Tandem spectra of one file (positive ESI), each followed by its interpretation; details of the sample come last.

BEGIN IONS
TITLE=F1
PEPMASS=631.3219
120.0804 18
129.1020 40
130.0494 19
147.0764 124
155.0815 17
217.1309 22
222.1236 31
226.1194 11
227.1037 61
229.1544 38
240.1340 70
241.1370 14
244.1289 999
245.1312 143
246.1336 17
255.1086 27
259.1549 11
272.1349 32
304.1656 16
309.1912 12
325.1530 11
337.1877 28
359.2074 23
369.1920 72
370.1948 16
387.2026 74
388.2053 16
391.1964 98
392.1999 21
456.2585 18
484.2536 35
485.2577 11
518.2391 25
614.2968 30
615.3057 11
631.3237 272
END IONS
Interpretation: Likely formula C26H46N8O8S ([M+H]+, ion C26H47N8O8S+). This scan alone may not settle the call. Retention 4.0 min.
Annotated peaks: 147.0764: C5H11N2O3+ | 240.1340: C11H18N3O3+ | 244.1289: C10H18N3O4+ | 369.1920: C12H29N6O5S+ | 631.3237: C26H47N8O8S+ precursor

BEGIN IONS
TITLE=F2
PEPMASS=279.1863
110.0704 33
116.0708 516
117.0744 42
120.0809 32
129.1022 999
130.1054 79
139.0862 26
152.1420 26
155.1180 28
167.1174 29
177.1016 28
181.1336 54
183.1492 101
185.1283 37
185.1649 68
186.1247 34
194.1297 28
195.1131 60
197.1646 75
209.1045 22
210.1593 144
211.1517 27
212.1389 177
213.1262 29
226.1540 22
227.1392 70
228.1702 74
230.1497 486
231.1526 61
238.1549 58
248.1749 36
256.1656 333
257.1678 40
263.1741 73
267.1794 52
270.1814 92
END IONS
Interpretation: Small ions: 129.1022 C6H13N2O+, 116.0708 C5H10NO2+. Retention 3.8 min.

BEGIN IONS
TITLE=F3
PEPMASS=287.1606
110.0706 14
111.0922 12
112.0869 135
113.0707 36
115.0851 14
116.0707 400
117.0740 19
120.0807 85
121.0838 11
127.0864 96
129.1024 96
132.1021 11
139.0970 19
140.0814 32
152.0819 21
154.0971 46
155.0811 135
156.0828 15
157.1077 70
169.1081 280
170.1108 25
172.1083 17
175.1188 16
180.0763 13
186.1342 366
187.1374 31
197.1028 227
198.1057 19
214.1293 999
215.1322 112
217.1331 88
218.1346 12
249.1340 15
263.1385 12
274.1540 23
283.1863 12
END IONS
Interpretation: Small ions: 169.1081 C7H13N4O+, 155.0811 C7H11N2O2+, 129.1024 C6H13N2O+, 127.0864 C6H11N2O+, 120.0807 C8H10N+, 116.0707 C5H10NO2+, 112.0869 C5H10N3+. Retention 4.0 min.

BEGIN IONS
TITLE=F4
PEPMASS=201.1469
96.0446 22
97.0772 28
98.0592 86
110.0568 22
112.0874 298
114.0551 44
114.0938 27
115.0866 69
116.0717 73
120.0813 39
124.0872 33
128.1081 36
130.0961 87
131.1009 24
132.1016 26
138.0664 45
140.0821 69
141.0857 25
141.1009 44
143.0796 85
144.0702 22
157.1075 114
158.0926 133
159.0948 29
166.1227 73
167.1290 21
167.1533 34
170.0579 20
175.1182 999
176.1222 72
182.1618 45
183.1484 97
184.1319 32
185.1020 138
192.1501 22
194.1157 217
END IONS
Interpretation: Small ions: 158.0926 C6H12N3O2+, 140.0821 C6H10N3O+. Retention 4.0 min.

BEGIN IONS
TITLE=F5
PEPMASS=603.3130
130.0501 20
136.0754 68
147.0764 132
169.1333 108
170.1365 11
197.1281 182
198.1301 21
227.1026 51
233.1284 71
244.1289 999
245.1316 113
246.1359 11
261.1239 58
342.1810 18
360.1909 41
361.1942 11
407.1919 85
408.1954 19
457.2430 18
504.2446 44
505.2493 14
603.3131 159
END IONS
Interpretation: [M+H]+ of C29H42N6O8; probably CC(C)C(N)C(=O)N1CCCC1C(=O)NC(Cc1ccc(O)cc1)C(=O)N1CCCC1C(=O)NC(CCC(N)=O)C(=O)O or a near isomer. Retention 3.9 min.
Possible structures for C29H42N6O8 [M+H]+ (probability): 0.78 CC(C)C(N)C(=O)N1CCCC1C(=O)NC(Cc1ccc(O)cc1)C(=O)N1CCCC1C(=O)NC(CCC(N)=O)C(=O)O | 0.22 something else
Annotated peaks: 136.0754: C8H10NO+ | 147.0764: C5H11N2O3+ | 169.1333: C9H17N2O+ | 197.1281: C10H17N2O2+ | 227.1026: C10H15N2O4+ | 233.1284: C13H17N2O2+ | 244.1289: C10H18N3O4+ | 261.1239: C14H17N2O3+ | 360.1909: C19H26N3O4+ | 407.1919: C19H27N4O6+ | 504.2446: C24H34N5O7+ | 603.3131: C29H43N6O8+ precursor

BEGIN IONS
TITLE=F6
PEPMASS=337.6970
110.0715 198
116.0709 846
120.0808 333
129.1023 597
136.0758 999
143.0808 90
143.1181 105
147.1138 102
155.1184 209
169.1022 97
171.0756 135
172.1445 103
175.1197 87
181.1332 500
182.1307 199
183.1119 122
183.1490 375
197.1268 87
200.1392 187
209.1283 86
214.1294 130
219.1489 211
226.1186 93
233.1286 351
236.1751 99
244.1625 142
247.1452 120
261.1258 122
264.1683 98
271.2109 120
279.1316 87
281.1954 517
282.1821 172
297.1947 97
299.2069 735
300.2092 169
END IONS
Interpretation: Small ions: 136.0758 C8H10NO+, 129.1023 C6H13N2O+, 120.0808 C8H10N+, 116.0709 C5H10NO2+, 110.0715 C5H8N3+. Retention 3.9 min.

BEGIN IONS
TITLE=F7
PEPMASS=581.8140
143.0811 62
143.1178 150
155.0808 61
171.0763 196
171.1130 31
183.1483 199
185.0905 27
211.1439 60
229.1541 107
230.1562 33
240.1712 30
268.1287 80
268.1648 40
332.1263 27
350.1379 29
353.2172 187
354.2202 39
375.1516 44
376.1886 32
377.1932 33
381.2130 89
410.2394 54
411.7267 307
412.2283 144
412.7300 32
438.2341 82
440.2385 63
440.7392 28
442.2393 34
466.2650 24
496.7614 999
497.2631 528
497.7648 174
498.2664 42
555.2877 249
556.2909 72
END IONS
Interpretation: Small ions: 171.0763 C7H11N2O3+, 143.1178 C7H15N2O+, 143.0811 C6H11N2O2+. Retention 3.9 min.

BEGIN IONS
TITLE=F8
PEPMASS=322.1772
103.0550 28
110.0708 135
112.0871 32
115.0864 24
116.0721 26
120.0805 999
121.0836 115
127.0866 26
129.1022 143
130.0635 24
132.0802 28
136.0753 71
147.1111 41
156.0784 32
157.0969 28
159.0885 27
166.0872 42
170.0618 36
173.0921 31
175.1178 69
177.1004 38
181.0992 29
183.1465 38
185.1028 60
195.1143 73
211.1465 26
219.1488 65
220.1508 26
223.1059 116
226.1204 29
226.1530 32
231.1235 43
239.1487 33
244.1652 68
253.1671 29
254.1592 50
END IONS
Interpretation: Small ions: 136.0753 C8H10NO+, 129.1022 C6H13N2O+, 120.0805 C8H10N+, 110.0708 C5H8N3+. Retention 3.8 min.

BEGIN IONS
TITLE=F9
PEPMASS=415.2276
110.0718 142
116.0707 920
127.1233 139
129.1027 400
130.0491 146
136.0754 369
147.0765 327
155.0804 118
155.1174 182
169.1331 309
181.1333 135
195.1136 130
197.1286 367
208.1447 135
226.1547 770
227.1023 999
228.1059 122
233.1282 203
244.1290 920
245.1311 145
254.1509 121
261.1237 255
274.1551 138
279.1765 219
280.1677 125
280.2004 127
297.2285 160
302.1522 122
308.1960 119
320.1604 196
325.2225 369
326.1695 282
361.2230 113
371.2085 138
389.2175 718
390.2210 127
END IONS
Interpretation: Small ions: 169.1331 C9H17N2O+, 155.1174 C8H15N2O+, 147.0765 C5H11N2O3+, 136.0754 C8H10NO+, 129.1027 C6H13N2O+, 127.1233 C7H15N2+, 116.0707 C5H10NO2+. Retention 3.9 min.

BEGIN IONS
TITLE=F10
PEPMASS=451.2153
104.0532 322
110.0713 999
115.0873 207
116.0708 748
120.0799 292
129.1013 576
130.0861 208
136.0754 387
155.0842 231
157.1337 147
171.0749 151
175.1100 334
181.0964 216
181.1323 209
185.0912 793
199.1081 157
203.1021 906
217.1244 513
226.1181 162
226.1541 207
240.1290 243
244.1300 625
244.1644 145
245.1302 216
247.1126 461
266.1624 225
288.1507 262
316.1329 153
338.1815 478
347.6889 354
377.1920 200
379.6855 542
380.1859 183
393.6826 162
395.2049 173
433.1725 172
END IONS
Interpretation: Small ions: 157.1337 C8H17N2O+, 136.0754 C8H10NO+, 130.0861 C6H12NO2+, 116.0708 C5H10NO2+, 110.0713 C5H8N3+. Retention 3.8 min.

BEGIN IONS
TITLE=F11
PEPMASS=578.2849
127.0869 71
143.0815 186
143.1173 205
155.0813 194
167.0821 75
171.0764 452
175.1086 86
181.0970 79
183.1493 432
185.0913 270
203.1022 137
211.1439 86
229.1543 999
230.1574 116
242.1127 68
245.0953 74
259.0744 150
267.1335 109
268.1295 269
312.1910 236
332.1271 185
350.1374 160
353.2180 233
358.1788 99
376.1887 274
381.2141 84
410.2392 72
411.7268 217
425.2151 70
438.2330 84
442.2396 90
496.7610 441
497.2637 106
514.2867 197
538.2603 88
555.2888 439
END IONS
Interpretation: Likely formula C24H43N5O9S ([M+H]+, ion C24H44N5O9S+). This scan alone may not settle the call. Retention 3.9 min.
Annotated peaks: 127.0869: C6H11N2O+ | 143.0815: C6H11N2O2+ | 143.1173: C7H15N2O+ | 155.0813: C7H11N2O2+ | 167.0821: C8H11N2O2+ | 171.0764: C7H11N2O3+ | 181.0970: C9H13N2O2+ | 183.1493: C10H19N2O+ | 185.0913: C8H13N2O3+ | 203.1022: C8H15N2O4+ | 211.1439: C11H19N2O2+ | 229.1543: C11H21N2O3+ | 242.1127: C10H16N3O4+ | 267.1335: C13H19N2O4+ | 268.1295: C12H18N3O4+ | 312.1910: C15H26N3O4+ | 332.1271: C13H22N3O5S+ | 350.1374: C13H24N3O6S+ | 353.2180: C17H29N4O4+ | 358.1788: C16H28N3O4S+ | 376.1887: C16H30N3O5S+ | 438.2330: C20H32N5O6+ | 497.2637: C20H41N4O8S+ | 514.2867: C23H40N5O8+

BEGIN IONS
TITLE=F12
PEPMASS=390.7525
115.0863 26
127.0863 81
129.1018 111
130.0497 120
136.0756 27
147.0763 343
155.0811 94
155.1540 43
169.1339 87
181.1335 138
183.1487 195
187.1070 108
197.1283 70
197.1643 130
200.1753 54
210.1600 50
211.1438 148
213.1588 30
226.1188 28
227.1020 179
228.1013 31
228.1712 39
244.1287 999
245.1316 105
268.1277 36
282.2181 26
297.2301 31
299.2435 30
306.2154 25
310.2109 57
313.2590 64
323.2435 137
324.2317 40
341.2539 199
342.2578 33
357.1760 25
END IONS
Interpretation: Small ions: 169.1339 C9H17N2O+, 155.0811 C7H11N2O2+, 147.0763 C5H11N2O3+, 130.0497 C5H8NO3+, 129.1018 C6H13N2O+, 127.0863 C6H11N2O+. Retention 4.0 min.

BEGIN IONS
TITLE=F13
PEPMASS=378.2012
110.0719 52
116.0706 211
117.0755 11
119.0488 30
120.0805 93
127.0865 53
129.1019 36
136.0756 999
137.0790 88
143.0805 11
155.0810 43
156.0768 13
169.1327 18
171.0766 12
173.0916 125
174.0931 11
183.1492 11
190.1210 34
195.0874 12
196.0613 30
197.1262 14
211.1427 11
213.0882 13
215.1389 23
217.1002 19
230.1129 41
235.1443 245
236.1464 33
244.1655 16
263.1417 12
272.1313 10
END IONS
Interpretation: [M+H]+ of C19H27N3O5; probably Tyr-Val-Pro, CC(C)C(NC(=O)C(N)Cc1ccc(O)cc1)C(=O)N1CCCC1C(=O)O or a near isomer. Retention 3.8 min.
Possible structures for C19H27N3O5 [M+H]+ (probability): 0.77 Tyr-Val-Pro, CC(C)C(NC(=O)C(N)Cc1ccc(O)cc1)C(=O)N1CCCC1C(=O)O | 0.23 something else
Annotated peaks: 110.0719: C5H8N3+ | 116.0706: C5H10NO2+ | 120.0805: C8H10N+ | 127.0865: C6H11N2O+ | 136.0756: C8H10NO+ | 155.0810: C7H11N2O2+ | 173.0916: C7H13N2O3+ | 230.1129: C9H16N3O4+ | 235.1443: C13H19N2O2+

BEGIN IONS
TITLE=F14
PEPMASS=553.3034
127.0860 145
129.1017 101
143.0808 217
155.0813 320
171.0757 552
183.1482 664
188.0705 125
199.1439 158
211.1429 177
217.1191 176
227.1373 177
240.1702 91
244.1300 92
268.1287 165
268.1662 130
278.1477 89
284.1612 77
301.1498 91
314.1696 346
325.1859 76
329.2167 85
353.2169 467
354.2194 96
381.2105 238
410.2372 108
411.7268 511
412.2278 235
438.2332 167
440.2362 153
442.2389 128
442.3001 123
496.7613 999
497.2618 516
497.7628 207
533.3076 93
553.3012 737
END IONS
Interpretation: Small ions: 171.0757 C7H11N2O3+, 155.0813 C7H11N2O2+, 143.0808 C6H11N2O2+, 129.1017 C6H13N2O+. Retention 3.8 min.

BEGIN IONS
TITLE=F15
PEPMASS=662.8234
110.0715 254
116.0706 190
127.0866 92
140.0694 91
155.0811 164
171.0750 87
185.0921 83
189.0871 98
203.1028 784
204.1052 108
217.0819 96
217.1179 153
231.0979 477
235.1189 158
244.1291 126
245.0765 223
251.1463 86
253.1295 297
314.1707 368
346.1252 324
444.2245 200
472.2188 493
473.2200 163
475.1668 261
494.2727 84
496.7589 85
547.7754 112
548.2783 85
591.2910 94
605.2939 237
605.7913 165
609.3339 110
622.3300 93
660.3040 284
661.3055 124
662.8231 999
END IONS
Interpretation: Small ions: 155.0811 C7H11N2O2+, 127.0866 C6H11N2O+, 116.0706 C5H10NO2+, 110.0715 C5H8N3+. Retention 3.9 min.

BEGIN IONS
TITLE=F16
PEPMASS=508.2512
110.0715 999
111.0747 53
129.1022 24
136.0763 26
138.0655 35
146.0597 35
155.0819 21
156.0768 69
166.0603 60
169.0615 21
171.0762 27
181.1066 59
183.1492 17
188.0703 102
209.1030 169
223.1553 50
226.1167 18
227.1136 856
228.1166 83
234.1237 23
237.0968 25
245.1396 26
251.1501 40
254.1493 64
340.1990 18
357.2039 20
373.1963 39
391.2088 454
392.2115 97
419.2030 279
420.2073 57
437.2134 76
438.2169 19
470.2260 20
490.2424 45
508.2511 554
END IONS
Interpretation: Likely formula C22H33N7O7 ([M+H]+, ion C22H34N7O7+). Likely class: Polypeptides. Retention 3.8 min.
Annotated peaks: 110.0715: C5H8N3+ | 156.0768: C6H10N3O2+ | 166.0603: C7H8N3O2+ | 181.1066: C7H17O5+ | 188.0703: C11H10NO2+ | 209.1030: C9H13N4O2+ | 223.1553: C11H19N4O+ | 227.1136: C9H15N4O3+ | 254.1493: C12H20N3O3+ | 391.2088: C18H27N6O4+ | 419.2030: C19H27N6O5+ | 437.2134: C19H29N6O6+ | 508.2511: C22H34N7O7+ precursor

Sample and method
Source: Cutibacterium acnes
Mass spectrometer: maXis
Study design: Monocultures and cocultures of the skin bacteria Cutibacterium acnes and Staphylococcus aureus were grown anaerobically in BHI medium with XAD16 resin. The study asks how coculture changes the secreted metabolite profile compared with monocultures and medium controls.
Sample: method: C18 reversed phase, maXis Q-TOF, ESI positive; treatment: monoculture; strain: KPA171202; medium: BHI with XAD16; extract: methanol-water (4:1); setting: anaerobic; material: culture XAD16 extract
Study: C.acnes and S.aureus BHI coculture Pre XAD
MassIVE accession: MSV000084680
